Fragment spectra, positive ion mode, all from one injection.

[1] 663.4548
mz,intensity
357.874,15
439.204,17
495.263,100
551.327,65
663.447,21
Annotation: The ion is C42H64O4P+. This scan alone may not settle the call. Elutes at 23.4 min. CE 25.

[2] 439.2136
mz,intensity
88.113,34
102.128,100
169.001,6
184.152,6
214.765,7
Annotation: Small ions: 102.128 C6H16N+, 88.113 C5H14N+. Elutes at 23.3 min. CE 25.

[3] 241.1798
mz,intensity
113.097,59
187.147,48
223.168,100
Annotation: The ion is C14H25O3+. This scan alone may not settle the call. The spectrum may be mixed. Elutes at 23.4 min. CE 25.

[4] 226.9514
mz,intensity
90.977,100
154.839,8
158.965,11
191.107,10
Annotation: Probably not a sample metabolite as such: salt cluster ion, C3HO4F3Na3+. Confidence 0.97. Elutes at 23.4 min. CE 25.

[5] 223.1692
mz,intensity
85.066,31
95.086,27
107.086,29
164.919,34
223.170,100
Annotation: Tentative composition C14H23O2+. Confidence 0.88. Elutes at 23.3 min. CE 25.
Peaks: 85.066: C5H9O+ | 95.086: C7H11+ | 107.086: C8H11+ | 223.170: C14H23O2+ (precursor)
Candidates for C14H22O2 [M+H]+, with the chance of each: 7% 6-hydroxy-3,3,7-trimethyltricyclo[5.4.0.02,9]undecan-8-one, CC1(C)CCC(O)C2(C)C(=O)C3CCC2C31 | 4% CCCCC(=O)C1C(C)=CC=C1CCOC | 4% CC1C(C)C2OC1C1COC3(CCCC3)C12 | 85% none of these

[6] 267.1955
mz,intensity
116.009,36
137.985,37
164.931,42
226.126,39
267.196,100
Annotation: Tentative composition C16H27O3+. This scan alone may not settle the call. Elutes at 23.4 min. CE 25.

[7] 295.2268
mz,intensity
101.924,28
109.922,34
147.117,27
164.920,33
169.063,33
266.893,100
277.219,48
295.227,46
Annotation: Tentative composition C18H31O3+. This scan alone may not settle the call. Much of the strong signal is not assigned to this ion. The spectrum may be mixed. Elutes at 23.5 min. CE 25.

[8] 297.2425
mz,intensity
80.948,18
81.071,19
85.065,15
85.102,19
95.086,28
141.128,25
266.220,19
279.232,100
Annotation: C18H33O3+; most likely C18H32O3 as [M+H]+. No structure assigned. Elutes at 23.4 min. CE 25.

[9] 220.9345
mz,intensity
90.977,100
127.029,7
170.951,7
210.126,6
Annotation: Reads as inorganic or metal-containing ion. Confidence 0.65. Elutes at 23.3 min. CE 25.

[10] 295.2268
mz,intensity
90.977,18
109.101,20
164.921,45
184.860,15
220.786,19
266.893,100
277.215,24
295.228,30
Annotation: Tentative composition C18H31O3+. This scan alone may not settle the call. Much of the strong signal is not assigned to this ion. The spectrum may be mixed. Elutes at 23.3 min. CE 25.

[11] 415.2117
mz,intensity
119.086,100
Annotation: Tentative composition C24H31O6+. Confidence 0.82. Elutes at 23.4 min. CE 25.
Peaks: 119.086: C9H11+
Candidates, with the chance of each: 47% Schizandrin, COc1cc2c(c(OC)c1OC)-c1c(cc(OC)c(OC)c1OC)CC(C)(O)C(C)C2 as [M+H-H2O]+ | 5% Dimethyldibenzylidene sorbitol, Cc1ccc(C2OC3COC(c4ccc(C)c(C)c4)OC3C(C(O)CO)O2)cc1C as [M+H]+ | 48% none of these

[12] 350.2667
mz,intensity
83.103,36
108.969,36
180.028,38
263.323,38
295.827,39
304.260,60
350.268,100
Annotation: Tentative composition C19H37NNaO3+. This scan alone may not settle the call. Much of the strong signal is not assigned to this ion. Elutes at 23.4 min. CE 25.

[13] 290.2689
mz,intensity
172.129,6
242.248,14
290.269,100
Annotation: Tentative composition C16H36NO3+. This scan alone may not settle the call. Confidence 0.90. Elutes at 23.4 min. CE 25.
Peaks: 242.248: C15H32NO+ (loss of CH4O2) | 290.269: C16H36NO3+ (precursor)

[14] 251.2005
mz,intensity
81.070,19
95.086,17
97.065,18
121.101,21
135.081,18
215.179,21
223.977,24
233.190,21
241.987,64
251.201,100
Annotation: The ion is C16H27O2+. Confidence 0.91. Elutes at 23.5 min. CE 25.
Peaks: 81.070: C6H9+ | 95.086: C7H11+ | 97.065: C6H9O+ | 121.101: C9H13+ | 135.081: C9H11O+ | 251.201: C16H27O2+ (precursor)

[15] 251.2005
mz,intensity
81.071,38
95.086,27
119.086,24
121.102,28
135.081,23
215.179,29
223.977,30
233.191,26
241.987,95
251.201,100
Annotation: The ion is C16H27O2+. Confidence 0.91. Elutes at 23.4 min. CE 25.
Peaks: 81.071: C6H9+ | 95.086: C7H11+ | 119.086: C9H11+ | 121.102: C9H13+ | 135.081: C9H11O+ | 215.179: C16H23+ (loss of 2 H2O) | 233.191: C16H25O+ (loss of H2O) | 251.201: C16H27O2+ (precursor)

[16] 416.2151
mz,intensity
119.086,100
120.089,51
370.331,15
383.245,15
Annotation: Tentative composition C24H31O6+. What was isolated is the M+1 isotope of that ion. Confidence 0.90. Elutes at 23.3 min. CE 25.

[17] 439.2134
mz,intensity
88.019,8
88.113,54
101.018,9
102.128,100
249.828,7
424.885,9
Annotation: Small ions: 102.128 C6H16N+, 88.113 C5H14N+. Elutes at 23.5 min. CE 25.

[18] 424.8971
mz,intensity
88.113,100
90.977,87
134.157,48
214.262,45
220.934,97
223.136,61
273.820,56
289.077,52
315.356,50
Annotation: Reads as inorganic or metal-containing ion. This scan alone may not settle the call. Confidence 0.78. The spectrum may be mixed. Elutes at 23.4 min. CE 25.

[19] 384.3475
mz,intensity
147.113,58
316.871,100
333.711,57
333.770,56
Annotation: Tentative composition C23H46NO3+. Much of the strong signal is not assigned to this ion. The spectrum may be mixed. Elutes at 23.4 min. CE 25.

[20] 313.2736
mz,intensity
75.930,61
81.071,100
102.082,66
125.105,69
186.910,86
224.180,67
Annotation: Tentative composition C19H37O3+. Much of the strong signal is not assigned to this ion. The spectrum may be mixed. Elutes at 23.5 min. CE 25.

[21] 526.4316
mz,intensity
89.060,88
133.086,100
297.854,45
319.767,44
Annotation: Tentative composition C27H60NO8+. Confidence 0.53. Elutes at 23.4 min. CE 25.

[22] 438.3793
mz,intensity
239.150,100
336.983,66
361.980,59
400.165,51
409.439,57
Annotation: Tentative composition C23H52NO6+. This scan alone may not settle the call. Much of the strong signal is not assigned to this ion. Elutes at 23.5 min. CE 25.

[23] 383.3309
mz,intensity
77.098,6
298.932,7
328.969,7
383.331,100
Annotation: Tentative composition C27H43O+. This scan alone may not settle the call. Elutes at 23.5 min. CE 25.

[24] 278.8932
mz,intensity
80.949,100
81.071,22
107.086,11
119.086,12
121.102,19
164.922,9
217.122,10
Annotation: Unknown. The spectrum may be mixed. Elutes at 23.5 min. CE 25.

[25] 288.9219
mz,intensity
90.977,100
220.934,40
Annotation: Reads as inorganic or metal-containing ion. Confidence 0.65. Elutes at 23.5 min. CE 25.

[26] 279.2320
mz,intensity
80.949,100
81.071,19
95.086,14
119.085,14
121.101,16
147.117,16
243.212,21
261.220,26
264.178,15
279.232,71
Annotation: The ion is C18H31O2+. The spectrum may be mixed. Elutes at 23.4 min. CE 25.

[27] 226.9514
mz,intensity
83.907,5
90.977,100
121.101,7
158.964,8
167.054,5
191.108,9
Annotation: Probably not a sample metabolite as such: salt cluster ion, C3HO4F3Na3+. Confidence 0.97. Elutes at 23.5 min. CE 25.

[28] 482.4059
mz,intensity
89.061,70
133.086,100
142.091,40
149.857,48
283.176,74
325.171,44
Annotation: [M+NH4]+ of C25H52O7; a weak lead is CCCCCCCCCCCCCOCCOCCOCCOCCOCCOCCO or something close to it. Confidence 0.51. Elutes at 23.5 min. CE 25.
Peaks: 283.176: C12H27O7+
Candidates for C25H52O7 [M+NH4]+, with the chance of each: 30% CCCCCCCCCCCCCOCCOCCOCCOCCOCCOCCO | 70% none of these

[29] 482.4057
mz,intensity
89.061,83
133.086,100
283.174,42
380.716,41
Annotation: C25H56NO7+; most likely C25H52O7 as [M+NH4]+. No structure assigned. This scan alone may not settle the call. Confidence 0.91. Elutes at 23.4 min. CE 25.
Candidates for C25H52O7 [M+NH4]+, with the chance of each: 23% CCCCCCCCCCCCCOCCOCCOCCOCCOCCOCCO | 5% CCCCCCCCCCCC(C)OCCOCCOCCOCCOCCOCCO (in silico) | 72% none of these

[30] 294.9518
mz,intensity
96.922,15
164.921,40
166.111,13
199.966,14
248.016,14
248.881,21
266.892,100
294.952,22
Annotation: Reads as inorganic or metal-containing ion. This scan alone may not settle the call. Confidence 0.78. The spectrum may be mixed. Elutes at 23.3 min. CE 25.

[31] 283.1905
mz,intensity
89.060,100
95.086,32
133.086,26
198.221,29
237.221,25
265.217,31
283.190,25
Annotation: Tentative composition C16H27O4+. This scan alone may not settle the call. Confidence 0.80. The spectrum may be mixed. Elutes at 23.4 min. CE 25.
Peaks: 95.086: C7H11+ | 283.190: C16H27O4+ (precursor)

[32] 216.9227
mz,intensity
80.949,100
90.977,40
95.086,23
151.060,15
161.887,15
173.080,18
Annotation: Reads as inorganic or metal-containing ion. Confidence 0.65. The spectrum may be mixed. Elutes at 23.5 min. CE 25.

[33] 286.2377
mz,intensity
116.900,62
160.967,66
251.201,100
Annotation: Tentative composition C16H32NO3+. Elutes at 23.4 min. CE 25.

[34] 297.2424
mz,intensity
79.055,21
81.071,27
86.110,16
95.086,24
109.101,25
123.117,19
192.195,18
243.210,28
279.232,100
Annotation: C18H33O3+; most likely C18H32O3 as [M+H]+. No structure assigned. Elutes at 23.5 min. CE 25.

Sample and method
Source: Homo sapiens
Acquired on: Thermo Q Exactive Orbitrap
This injection: blank or medium control
Method: positive ion mode
Genotype: control shRNA (shNC)
Material: renal cancer cells
Strain: RCC4
Medium: DMEM with 10% fetal bovine serum
Extract: methanol-chloroform lipid extraction
Data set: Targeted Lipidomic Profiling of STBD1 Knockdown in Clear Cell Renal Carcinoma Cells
